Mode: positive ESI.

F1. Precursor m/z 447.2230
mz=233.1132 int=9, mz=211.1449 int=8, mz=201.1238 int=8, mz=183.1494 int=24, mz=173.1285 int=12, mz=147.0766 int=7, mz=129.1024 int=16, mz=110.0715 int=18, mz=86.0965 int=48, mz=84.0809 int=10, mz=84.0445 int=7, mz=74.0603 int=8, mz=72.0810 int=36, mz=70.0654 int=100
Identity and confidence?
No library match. No formula scored well. Fragments with one fitting formula: 173.1285 C8H17N2O2+, 147.0766 C5H11N2O3+, 129.1024 C6H13N2O+, 110.0715 C5H8N3+, 86.0965 C5H12N+, 84.0809 C5H10N+, 84.0445 C4H6NO+, 74.0603 C3H8NO+, 72.0810 C4H10N+, 70.0654 C4H8N+. Elutes at 1.7 min.

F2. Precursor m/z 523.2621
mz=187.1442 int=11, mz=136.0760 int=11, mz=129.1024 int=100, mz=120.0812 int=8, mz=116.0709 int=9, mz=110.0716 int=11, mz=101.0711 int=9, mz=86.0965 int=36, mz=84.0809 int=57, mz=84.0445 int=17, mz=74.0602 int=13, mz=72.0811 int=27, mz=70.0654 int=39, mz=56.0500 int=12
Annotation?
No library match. Ranked ion formulas (unconfirmed): C30H39N2O4S+ (96% of fragment height). Fragments with one fitting formula: 136.0760 C8H10NO+, 129.1024 C6H13N2O+, 120.0812 C8H10N+, 116.0709 C5H10NO2+, 110.0716 C5H8N3+, 101.0711 C4H9N2O+, 86.0965 C5H12N+, 84.0809 C5H10N+, 84.0445 C4H6NO+, 74.0602 C3H8NO+, 72.0811 C4H10N+, 70.0654 C4H8N+, 56.0500 C3H6N+. Elutes at 1.9 min.

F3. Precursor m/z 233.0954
mz=233.0954 int=7 C9H17N2O3S+ precursor, mz=186.0959 int=10, mz=185.0923 int=100 C8H13N2O3+ (CH4S lost), mz=168.0849 int=10, mz=167.0816 int=92 C8H11N2O2+ (CH6OS lost), mz=141.0661 int=15 C6H9N2O2+ (C3H8OS lost), mz=129.1024 int=9 C6H13N2O+, mz=111.0554 int=62 C5H7N2O+, mz=110.0714 int=10, mz=86.0965 int=41 C5H12N+, mz=84.0809 int=14 C5H10N+, mz=84.0445 int=9 C4H6NO+, mz=72.0810 int=23 C4H10N+, mz=70.0654 int=20 C4H8N+
What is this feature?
Ion C9H17N2O3S+, likely [M+H]+ of C9H16N2O3S; structure open. Elutes at 0.5 min.

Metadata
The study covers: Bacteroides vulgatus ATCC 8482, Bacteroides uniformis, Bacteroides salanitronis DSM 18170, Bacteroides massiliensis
Mass spectrometer: Q Exactive
Preparation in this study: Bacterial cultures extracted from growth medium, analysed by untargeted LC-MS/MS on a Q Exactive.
Strain: G000010185 | Finegoldia magna AO29
Treatment: bile acids added
Time: 72 h
Material: bacterial culture
Project: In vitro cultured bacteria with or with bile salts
Keywords: Bile acids, Mono-culture
Accession: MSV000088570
